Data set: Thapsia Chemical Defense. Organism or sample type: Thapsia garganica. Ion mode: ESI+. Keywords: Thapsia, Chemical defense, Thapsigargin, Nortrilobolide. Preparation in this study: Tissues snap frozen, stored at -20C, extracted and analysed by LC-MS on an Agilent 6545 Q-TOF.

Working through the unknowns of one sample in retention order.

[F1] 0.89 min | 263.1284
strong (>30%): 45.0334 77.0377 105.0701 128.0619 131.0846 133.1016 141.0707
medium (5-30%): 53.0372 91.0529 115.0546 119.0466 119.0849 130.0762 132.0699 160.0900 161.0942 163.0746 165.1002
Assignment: Likely formula C15H18O4 ([M+H]+, ion C15H19O4+).
Peak formulas, by exact mass: m/z 163.0746 C10H11O2+; m/z 133.1016 C10H13+; m/z 131.0846 C10H11+; m/z 130.0762 C10H10+•; m/z 128.0619 C10H8+•; m/z 119.0849 C9H11+; m/z 115.0546 C9H7+; m/z 105.0701 C8H9+; m/z 91.0529 C7H7+; m/z 77.0377 C6H5+; m/z 45.0334 C2H5O+

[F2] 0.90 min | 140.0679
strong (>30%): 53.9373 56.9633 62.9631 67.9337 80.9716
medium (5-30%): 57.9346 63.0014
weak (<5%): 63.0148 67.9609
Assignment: Reads as inorganic or metal-containing ion. A better scan would help confirm this.

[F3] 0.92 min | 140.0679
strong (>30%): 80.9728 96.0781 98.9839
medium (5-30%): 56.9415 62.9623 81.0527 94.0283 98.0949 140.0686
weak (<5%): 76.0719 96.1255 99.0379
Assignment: Ion formula probably C5H11NNaO2+. A better scan would help confirm this. Much of the strong signal is not assigned to this ion.
